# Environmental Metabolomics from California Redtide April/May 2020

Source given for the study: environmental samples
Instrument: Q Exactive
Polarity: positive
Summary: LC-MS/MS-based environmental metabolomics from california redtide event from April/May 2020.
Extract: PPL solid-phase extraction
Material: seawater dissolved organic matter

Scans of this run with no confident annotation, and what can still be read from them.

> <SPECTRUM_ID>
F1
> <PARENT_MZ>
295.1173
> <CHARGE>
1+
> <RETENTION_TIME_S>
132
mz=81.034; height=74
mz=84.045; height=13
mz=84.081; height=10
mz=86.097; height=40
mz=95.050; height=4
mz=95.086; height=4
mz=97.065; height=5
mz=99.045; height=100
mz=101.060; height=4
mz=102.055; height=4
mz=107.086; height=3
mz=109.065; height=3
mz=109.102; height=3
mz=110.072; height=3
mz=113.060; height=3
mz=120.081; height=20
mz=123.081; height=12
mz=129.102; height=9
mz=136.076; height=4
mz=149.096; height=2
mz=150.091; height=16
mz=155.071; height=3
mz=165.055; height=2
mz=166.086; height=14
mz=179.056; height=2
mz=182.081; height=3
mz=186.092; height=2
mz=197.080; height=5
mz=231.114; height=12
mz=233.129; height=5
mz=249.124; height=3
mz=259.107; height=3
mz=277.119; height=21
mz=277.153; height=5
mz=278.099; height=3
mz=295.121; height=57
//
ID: Fragments with one fitting formula: 150.091 C9H12NO+, 129.102 C6H13N2O+, 120.081 C8H10N+, 99.045 C5H7O2+, 97.065 C6H9O+, 86.097 C5H12N+, 84.081 C5H10N+, 84.045 C4H6NO+. Often a marker: 120.081 (phenylalanine immonium), 86.097 (leucine or isoleucine immonium); isomers are possible. No confident formula. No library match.

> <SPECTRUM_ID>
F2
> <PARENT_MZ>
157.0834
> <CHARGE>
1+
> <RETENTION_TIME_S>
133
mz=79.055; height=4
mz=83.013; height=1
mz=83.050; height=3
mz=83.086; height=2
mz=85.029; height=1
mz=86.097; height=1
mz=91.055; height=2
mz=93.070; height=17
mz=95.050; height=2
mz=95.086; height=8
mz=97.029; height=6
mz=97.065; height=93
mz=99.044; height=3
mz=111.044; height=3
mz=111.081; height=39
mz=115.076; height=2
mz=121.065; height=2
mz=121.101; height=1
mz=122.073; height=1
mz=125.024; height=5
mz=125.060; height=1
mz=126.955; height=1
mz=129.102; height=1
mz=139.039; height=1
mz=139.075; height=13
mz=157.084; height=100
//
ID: Fragments with one fitting formula: 97.029 C5H5O2+. No confident formula. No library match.

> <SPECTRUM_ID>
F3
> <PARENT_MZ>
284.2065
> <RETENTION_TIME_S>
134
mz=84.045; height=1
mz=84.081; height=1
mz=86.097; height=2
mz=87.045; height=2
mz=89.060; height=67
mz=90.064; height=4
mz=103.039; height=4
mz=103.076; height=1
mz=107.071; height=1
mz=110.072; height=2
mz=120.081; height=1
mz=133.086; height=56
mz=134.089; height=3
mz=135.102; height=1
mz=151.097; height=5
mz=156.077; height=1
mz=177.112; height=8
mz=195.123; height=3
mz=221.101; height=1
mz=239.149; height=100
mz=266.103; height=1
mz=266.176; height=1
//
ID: Tentatively 3,6,9,12,15-Pentaoxaheptadecan-1-ol, CCOCCOCCOCCOCCOCCO (C12H26O6, [M+NH4]+). Class: Organooxygen compounds. Confidence 0.55.
Peak formulas, by exact mass: 89.060 C4H9O2+ | 103.039 C4H7O3+ | 151.097 C6H15O4+ | 239.149 C10H23O6+ loss of C2H7N
Candidates for C12H26O6 [M+NH4]+, with the chance of each: 3,6,9,12,15-Pentaoxaheptadecan-1-ol, CCOCCOCCOCCOCCOCCO: 55% | none of these: 45%

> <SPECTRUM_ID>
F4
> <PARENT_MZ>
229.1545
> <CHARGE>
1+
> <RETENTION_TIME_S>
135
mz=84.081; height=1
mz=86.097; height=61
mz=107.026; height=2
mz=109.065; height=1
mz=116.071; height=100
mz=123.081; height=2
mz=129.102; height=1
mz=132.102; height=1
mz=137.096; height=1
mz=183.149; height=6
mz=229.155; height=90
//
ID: [M+H]+ of C11H20N2O3; a weak lead is H-Ile-Pro-OH, CCC(C)C(N)C(=O)N1CCCC1C(=O)O or something close to it. Class: Carboxylic acids and derivatives. Confidence 0.51.
Peak formulas, by exact mass: 86.097 C5H12N+ | 116.071 C5H10NO2+ | 183.149 C10H19N2O+ loss of CH2O2 | 229.155 C11H21N2O3+ (precursor)
Candidates for C11H20N2O3 [M+H]+, with the chance of each: H-Ile-Pro-OH, CCC(C)C(N)C(=O)N1CCCC1C(=O)O: 18% | Leucylproline, CC(C)CC(N)C(=O)N1CCCC1C(=O)O: 14% | none of these: 68%

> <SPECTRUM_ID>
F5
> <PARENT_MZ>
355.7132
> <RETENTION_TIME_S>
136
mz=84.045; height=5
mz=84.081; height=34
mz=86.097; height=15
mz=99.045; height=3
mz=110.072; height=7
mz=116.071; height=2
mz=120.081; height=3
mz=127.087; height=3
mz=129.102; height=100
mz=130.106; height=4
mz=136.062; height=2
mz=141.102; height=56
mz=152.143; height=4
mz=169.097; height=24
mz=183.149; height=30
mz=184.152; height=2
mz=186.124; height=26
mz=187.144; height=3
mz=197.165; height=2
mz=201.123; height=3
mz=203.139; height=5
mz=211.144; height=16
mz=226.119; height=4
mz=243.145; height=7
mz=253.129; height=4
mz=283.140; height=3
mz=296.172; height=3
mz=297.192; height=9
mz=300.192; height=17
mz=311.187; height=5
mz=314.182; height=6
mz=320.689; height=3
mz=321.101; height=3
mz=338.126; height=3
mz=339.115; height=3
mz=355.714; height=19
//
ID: Fragments with one fitting formula: 141.102 C7H13N2O+, 129.102 C6H13N2O+, 110.072 C5H8N3+, 86.097 C5H12N+, 84.045 C4H6NO+. No confident formula. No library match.

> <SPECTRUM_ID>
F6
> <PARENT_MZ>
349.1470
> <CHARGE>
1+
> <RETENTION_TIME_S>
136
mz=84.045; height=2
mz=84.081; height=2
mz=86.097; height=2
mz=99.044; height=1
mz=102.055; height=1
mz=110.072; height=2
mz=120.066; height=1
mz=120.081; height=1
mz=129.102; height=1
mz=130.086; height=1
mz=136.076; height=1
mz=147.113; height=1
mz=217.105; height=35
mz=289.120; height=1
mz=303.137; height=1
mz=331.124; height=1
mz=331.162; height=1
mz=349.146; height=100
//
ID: Precursor loses C5H8O4 to 217.105. Fragments with one fitting formula: 86.097 C5H12N+, 84.081 C5H10N+, 84.045 C4H6NO+. No confident formula. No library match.

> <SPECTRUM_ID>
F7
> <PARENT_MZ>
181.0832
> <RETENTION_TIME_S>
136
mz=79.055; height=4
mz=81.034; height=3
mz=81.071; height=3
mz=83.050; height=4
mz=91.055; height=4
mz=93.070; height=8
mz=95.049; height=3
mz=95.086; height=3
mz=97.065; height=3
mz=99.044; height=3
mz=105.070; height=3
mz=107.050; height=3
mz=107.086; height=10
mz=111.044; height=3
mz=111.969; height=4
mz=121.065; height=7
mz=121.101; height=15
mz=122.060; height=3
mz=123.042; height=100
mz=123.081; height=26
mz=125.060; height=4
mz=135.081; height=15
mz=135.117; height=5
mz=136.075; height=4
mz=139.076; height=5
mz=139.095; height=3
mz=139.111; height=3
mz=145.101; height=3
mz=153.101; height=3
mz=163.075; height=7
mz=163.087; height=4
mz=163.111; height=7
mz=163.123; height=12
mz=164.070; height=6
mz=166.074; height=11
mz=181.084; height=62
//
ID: Best ion formula, uncertain: C8H14NaO3+. This spectrum alone may not be enough to confirm it. Confidence 0.72.
Peak formulas, by exact mass: 79.055 C6H7+ | 91.055 C7H7+ loss of CH7NaO3 | 93.070 C7H9+ loss of CH5NaO3 | 107.086 C8H11+ loss of H3NaO3 | 121.065 C8H9O+ loss of H5NaO2 | 123.042 C5H8NaO2+ loss of C3H6O | 125.060 C7H9O2+ loss of CH5NaO | 139.076 C8H11O2+ loss of H3NaO | 181.084 C8H14NaO3+ (precursor)

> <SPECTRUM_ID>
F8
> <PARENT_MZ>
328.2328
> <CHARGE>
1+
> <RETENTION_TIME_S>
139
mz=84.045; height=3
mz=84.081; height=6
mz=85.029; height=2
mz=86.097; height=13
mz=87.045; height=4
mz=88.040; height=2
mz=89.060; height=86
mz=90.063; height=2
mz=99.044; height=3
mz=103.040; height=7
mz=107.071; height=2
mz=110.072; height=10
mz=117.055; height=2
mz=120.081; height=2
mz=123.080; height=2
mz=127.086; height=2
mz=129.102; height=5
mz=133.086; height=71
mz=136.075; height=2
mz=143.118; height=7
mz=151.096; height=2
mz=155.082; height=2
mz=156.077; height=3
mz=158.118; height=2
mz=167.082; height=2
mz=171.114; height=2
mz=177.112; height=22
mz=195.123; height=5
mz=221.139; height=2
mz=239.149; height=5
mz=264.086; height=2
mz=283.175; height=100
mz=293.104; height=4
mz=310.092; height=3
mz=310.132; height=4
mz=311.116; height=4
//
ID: Tentatively CCOCCOCCOCCOCCOCCOCCO (C14H30O7, [M+NH4]+). Class: Organooxygen compounds. Confidence 0.60.
Peak formulas, by exact mass: 87.045 C4H7O2+ | 89.060 C4H9O2+ | 103.040 C4H7O3+ | 177.112 C8H17O4+ | 195.123 C8H19O5+ | 239.149 C10H23O6+ loss of C4H11NO | 283.175 C12H27O7+ loss of C2H7N
Candidates for C14H30O7 [M+NH4]+, with the chance of each: CCOCCOCCOCCOCCOCCOCCO: 60% | none of these: 40%

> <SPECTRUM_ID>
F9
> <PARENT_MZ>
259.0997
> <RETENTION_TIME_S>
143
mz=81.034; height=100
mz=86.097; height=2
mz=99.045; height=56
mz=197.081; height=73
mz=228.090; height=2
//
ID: Best ion formula, uncertain: C12H19O4S+. Another ion of the same compound would help confirm this. Confidence 0.68.
Peak formulas, by exact mass: 81.034 C5H5O+ | 99.045 C5H7O2+ | 197.081 C10H13O4+ loss of C2H6S

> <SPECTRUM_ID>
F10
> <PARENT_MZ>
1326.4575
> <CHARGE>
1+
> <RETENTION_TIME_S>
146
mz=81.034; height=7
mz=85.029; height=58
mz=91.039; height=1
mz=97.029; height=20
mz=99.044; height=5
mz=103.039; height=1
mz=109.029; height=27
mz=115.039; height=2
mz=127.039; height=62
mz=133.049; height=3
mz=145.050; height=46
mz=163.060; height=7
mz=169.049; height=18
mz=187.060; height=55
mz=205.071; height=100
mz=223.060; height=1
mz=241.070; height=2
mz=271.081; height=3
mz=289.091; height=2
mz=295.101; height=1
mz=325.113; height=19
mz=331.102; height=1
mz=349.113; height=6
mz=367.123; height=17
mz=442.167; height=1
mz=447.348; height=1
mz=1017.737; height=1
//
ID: Fragments with one fitting formula: 169.049 C8H9O4+, 163.060 C6H11O5+, 145.050 C6H9O4+, 127.039 C6H7O3+, 109.029 C6H5O2+, 97.029 C5H5O2+, 85.029 C4H5O2+. No confident formula. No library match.

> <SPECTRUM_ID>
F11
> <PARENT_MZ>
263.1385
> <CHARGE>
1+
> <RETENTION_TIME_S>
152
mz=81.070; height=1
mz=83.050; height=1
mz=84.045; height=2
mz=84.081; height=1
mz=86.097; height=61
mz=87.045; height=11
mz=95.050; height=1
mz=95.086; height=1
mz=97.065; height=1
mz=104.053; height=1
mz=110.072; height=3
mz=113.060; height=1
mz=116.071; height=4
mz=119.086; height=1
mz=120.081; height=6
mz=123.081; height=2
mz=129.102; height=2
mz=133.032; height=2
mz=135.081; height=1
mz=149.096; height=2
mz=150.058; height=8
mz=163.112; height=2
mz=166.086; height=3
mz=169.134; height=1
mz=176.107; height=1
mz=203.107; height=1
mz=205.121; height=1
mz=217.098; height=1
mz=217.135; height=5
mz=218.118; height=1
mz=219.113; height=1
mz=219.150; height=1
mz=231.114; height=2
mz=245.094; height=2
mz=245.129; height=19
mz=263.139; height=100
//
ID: Best ion formula, uncertain: C14H19N2O3+. A better scan would help confirm this. Confidence 0.79.
Peak formulas, by exact mass: 86.097 C5H12N+ | 87.045 C4H7O2+ | 116.071 C5H10NO2+ | 120.081 C8H10N+ | 166.086 C9H12NO2+ loss of C5H7NO | 217.135 C13H17N2O+ loss of CH2O2 | 245.129 C14H17N2O2+ loss of H2O | 263.139 C14H19N2O3+ (precursor)

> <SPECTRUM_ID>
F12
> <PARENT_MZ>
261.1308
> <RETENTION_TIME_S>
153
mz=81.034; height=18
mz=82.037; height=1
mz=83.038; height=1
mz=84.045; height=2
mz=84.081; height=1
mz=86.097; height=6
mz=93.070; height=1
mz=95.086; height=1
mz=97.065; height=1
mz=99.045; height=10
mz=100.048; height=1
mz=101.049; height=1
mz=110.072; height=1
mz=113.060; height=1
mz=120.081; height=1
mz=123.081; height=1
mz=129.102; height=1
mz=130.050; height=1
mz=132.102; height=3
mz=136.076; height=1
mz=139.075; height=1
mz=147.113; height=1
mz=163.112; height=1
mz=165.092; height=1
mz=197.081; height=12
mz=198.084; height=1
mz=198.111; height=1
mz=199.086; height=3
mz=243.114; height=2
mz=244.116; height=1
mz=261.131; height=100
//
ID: Fragments with one fitting formula: 136.076 C8H10NO+, 132.102 C6H14NO2+, 129.102 C6H13N2O+, 120.081 C8H10N+, 95.086 C7H11+, 86.097 C5H12N+. Often a marker: 86.097 (leucine or isoleucine immonium); isomers are possible. No confident formula. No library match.

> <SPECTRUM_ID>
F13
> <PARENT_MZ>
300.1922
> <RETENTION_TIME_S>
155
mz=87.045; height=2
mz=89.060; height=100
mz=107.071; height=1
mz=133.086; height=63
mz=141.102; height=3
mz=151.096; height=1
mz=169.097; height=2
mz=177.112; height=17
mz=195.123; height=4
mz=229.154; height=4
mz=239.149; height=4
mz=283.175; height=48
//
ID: Ion C14H26N3O4+, likely [M+H]+ of C14H25N3O4; structure open. Confidence 0.70.

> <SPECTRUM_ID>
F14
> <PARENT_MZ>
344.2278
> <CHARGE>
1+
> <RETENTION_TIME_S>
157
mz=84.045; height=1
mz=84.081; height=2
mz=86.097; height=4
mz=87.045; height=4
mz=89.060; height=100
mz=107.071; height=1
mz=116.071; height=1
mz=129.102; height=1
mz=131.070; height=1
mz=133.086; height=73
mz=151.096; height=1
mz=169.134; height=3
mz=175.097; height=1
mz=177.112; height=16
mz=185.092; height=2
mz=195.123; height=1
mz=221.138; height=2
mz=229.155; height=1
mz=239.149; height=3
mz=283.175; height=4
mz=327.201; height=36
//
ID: [M+NH4]+ of C14H30O8, probably heptaethylene glycol, OCCOCCOCCOCCOCCOCCOCCO. Class: Organooxygen compounds. Confidence 0.86.
Peak formulas, by exact mass: 87.045 C4H7O2+ | 89.060 C4H9O2+ (piece *CCOCCO) | 177.112 C8H17O4+ (piece *CCOCCOCCOCCO) | 327.201 C14H31O8+ loss of NH3
Candidates for C14H30O8 [M+NH4]+, with the chance of each: heptaethylene glycol, OCCOCCOCCOCCOCCOCCOCCO: 86% | none of these: 14%

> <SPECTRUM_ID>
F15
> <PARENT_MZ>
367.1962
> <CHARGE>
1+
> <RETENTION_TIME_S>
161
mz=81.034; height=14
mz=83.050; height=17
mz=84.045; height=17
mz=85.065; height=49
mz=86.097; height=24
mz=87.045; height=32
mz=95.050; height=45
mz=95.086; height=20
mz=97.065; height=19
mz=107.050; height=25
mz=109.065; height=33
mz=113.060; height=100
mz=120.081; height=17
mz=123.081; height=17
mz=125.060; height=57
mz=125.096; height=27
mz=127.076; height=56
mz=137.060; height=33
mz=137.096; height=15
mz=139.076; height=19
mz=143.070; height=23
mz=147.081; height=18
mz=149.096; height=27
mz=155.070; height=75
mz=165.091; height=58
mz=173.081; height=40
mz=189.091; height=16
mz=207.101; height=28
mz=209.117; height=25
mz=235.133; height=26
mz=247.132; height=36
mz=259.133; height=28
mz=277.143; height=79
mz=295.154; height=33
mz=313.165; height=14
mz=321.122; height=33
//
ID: Precursor loses 3 H2O to 313.165. Fragments with one fitting formula: 173.081 C8H13O4+, 155.070 C8H11O3+, 149.096 C10H13O+, 143.070 C7H11O3+, 139.076 C8H11O2+, 137.060 C8H9O2+, 127.076 C7H11O2+, 125.096 C8H13O+, 125.060 C7H9O2+, 120.081 C8H10N+, 113.060 C6H9O2+, 109.065 C7H9O+, 107.050 C7H7O+, 97.065 C6H9O+, 95.086 C7H11+, 95.050 C6H7O+, 81.034 C5H5O+. Often a marker: 120.081 (phenylalanine immonium); isomers are possible. No confident formula. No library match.

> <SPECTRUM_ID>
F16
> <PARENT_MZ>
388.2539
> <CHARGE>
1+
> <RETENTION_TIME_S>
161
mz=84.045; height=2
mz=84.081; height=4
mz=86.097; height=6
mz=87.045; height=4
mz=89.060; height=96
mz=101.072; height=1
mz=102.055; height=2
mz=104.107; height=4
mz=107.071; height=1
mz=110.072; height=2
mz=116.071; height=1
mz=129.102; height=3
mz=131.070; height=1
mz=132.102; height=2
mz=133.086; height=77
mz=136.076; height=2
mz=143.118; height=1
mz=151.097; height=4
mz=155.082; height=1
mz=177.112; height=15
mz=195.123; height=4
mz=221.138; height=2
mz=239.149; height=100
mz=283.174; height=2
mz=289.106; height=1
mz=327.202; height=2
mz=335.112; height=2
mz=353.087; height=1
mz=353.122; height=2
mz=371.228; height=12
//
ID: [M+NH4]+ of C16H34O9, probably Octaethylene glycol, OCCOCCOCCOCCOCCOCCOCCOCCO. Class: Organooxygen compounds. Confidence 0.85.
Peak formulas, by exact mass: 89.060 C4H9O2+ (piece *CCOCCO) | 151.097 C6H15O4+ (piece *OCCOCCOCCO) | 177.112 C8H17O4+ (piece *CCOCCOCCOCCO) | 195.123 C8H19O5+ (piece *OCCOCCOCCOCCO) | 239.149 C10H23O6+ (piece *OCCOCCOCCOCCOCCO) | 371.228 C16H35O9+ loss of NH3
Candidates for C16H34O9 [M+NH4]+, with the chance of each: Octaethylene glycol, OCCOCCOCCOCCOCCOCCOCCOCCO: 85% | none of these: 15%
